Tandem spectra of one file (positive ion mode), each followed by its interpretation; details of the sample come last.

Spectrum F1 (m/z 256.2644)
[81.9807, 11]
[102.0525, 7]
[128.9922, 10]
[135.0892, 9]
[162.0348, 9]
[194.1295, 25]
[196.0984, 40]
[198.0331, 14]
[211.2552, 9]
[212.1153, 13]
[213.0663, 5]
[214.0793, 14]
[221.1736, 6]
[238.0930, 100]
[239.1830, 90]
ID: Ion formula probably C16H34NO+. A better scan would help confirm this. Much of the strong signal is not assigned to this ion. RT = 31.2 min

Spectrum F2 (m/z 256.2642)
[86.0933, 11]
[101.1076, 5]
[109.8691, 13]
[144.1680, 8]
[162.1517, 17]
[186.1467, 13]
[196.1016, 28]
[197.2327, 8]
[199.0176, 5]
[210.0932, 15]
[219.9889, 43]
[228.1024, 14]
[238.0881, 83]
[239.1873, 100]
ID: The ion is C16H34NO+. A better scan would help confirm this. Much of the strong signal is not assigned to this ion. RT = 30.6 min

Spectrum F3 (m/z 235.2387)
[118.1230, 100] = C6H16NO+ loss of C6H15NO
[132.1387, 8] = C7H18NO+ loss of C5H13NO
ID: Ion formula probably C12H31N2O2+. RT = 30.8 min

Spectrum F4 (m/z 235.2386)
[118.1230, 100] = C6H16NO+ loss of C6H15NO
[132.1387, 7] = C7H18NO+ loss of C5H13NO
ID: Ion formula probably C12H31N2O2+. RT = 30.6 min

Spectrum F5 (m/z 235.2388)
[118.1230, 100] = C6H16NO+ loss of C6H15NO
[132.1384, 7] = C7H18NO+ loss of C5H13NO
ID: Ion formula probably C12H31N2O2+. RT = 31.1 min

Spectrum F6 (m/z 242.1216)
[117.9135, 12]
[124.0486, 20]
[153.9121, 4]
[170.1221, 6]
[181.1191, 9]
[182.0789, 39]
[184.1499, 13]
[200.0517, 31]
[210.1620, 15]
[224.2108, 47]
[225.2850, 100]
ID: Ion formula probably C12H20NO2S+. A better scan would help confirm this. Much of the strong signal is not assigned to this ion. RT = 30.5 min

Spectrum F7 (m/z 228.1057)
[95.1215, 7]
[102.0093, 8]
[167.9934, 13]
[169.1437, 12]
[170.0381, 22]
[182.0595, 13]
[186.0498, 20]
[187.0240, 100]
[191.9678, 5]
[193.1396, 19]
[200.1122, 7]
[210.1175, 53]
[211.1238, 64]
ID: Ion formula probably C11H18NO2S+. A better scan would help confirm this. Much of the strong signal is not assigned to this ion. RT = 31.1 min

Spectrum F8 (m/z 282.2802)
[95.0859, 4] = C7H11+ loss of C11H25NO
[97.0653, 2] = C6H9O+ loss of C12H27N
[97.1015, 8] = C7H13+ loss of C11H23NO
[100.0759, 3] = C5H10NO+ loss of C13H26
[107.0863, 2] = C8H11+ loss of C10H25NO
[109.1013, 4] = C8H13+ loss of C10H23NO
[111.0804, 3] = C7H11O+ loss of C11H25N
[111.1171, 7] = C8H15+ loss of C10H21NO
[114.0915, 7] = C6H12NO+ loss of C12H24
[121.1015, 4] = C9H13+ loss of C9H23NO
[123.1172, 2] = C9H15+ loss of C9H21NO
[125.0966, 3] = C8H13O+ loss of C10H23N
[125.1333, 1] = C9H17+ loss of C9H19NO
[128.1072, 7] = C7H14NO+ loss of C11H22
[135.1172, 5] = C10H15+ loss of C8H21NO
[137.1336, 2] = C10H17+ loss of C8H19NO
[139.1126, 2] = C9H15O+ loss of C9H21N
[142.1228, 4] = C8H16NO+ loss of C10H20
[149.1328, 5] = C11H17+ loss of C7H19NO
[151.1494, 1] = C11H19+ loss of C7H17NO
[153.1285, 2] = C10H17O+ loss of C8H19N
[156.1393, 4] = C9H18NO+ loss of C9H18
[163.1489, 4]
[165.1652, 2] = C12H21+ loss of C6H15NO
[167.1449, 1]
[170.1543, 2] = C10H20NO+ loss of C8H16
[177.1643, 3]
[181.1600, 2] = C12H21O+ loss of C6H15N
[184.1710, 2] = C11H22NO+ loss of C7H14
[191.1809, 2]
[198.1856, 2] = C12H24NO+ loss of C6H12
[212.2019, 2] = C13H26NO+ loss of C5H10
[226.2184, 2]
[247.2428, 20] = C18H31+ loss of H2O + NH3
[265.2535, 18] = C18H33O+ loss of NH3
[282.2800, 100] = precursor
ID: A weak lead: FA 18:1 amide, C18H35NO, [M+H]+. RT = 31.2 min

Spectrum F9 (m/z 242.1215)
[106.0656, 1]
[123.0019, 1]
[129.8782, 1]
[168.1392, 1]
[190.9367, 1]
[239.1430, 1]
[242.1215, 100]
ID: Ion formula probably C12H20NO2S+. A better scan would help confirm this. RT = 31.3 min

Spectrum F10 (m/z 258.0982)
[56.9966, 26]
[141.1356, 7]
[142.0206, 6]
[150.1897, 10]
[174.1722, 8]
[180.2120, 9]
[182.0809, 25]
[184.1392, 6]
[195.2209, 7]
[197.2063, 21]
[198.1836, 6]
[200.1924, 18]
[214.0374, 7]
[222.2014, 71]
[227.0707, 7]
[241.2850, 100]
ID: By mass alone: 56.9966 C2HO2+. RT = 30.6 min

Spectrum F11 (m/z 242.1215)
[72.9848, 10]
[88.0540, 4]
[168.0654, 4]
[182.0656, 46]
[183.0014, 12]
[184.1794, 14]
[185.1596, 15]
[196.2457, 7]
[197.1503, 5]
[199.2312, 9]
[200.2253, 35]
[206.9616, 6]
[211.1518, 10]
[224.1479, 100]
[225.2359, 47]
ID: Ion formula probably C12H20NO2S+. A better scan would help confirm this. Much of the strong signal is not assigned to this ion. RT = 31.3 min

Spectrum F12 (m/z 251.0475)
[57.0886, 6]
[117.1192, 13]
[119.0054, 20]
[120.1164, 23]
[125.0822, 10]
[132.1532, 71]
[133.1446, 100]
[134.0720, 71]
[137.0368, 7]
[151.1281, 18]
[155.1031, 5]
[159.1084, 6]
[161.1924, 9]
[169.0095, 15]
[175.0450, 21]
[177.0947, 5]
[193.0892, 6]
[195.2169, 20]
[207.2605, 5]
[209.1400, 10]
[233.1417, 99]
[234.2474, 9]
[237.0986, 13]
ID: Mass differences fit C5H8O4 to 119.0054. RT = 31.3 min

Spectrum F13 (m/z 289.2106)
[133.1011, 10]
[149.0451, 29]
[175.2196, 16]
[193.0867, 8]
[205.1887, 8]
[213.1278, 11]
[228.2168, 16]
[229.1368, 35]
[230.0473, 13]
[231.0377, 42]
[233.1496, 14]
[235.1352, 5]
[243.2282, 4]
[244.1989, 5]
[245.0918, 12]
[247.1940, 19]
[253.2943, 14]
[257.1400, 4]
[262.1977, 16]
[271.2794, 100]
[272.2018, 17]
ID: Unknown. RT = 31.0 min

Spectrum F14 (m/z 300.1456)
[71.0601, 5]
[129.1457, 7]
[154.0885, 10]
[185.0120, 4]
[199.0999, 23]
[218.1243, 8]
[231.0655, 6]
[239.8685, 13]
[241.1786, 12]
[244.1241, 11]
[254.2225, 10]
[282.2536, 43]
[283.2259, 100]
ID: Mass differences fit C6H10O4 to 154.0885. By mass alone: 71.0601 C3H7N2+. RT = 30.9 min

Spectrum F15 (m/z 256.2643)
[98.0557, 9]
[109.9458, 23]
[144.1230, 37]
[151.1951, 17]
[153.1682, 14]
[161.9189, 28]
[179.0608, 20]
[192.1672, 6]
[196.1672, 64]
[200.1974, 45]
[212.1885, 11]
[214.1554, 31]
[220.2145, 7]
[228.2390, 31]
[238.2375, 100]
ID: The ion is C16H34NO+. A better scan would help confirm this. Much of the strong signal is not assigned to this ion. RT = 30.8 min

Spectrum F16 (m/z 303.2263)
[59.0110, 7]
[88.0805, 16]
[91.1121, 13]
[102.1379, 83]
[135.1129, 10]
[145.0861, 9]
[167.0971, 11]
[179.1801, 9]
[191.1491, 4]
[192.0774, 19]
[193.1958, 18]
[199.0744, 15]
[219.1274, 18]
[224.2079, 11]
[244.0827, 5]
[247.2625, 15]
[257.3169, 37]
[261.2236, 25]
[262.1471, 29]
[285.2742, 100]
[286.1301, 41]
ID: By mass alone: 145.0861 C7H13O3+, 135.1129 C5H15N2O2+. RT = 30.7 min

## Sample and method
Organism: Homo sapiens
Acquired on: LTQ Orbitrap Velos
Study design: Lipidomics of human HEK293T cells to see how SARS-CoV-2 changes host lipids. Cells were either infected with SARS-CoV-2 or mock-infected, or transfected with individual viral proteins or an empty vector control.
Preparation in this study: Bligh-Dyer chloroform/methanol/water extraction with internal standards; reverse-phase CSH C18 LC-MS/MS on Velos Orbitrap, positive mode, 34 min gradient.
Treatment: mock infection
Strain: HEK293T-ACE2
Material: cells
Study: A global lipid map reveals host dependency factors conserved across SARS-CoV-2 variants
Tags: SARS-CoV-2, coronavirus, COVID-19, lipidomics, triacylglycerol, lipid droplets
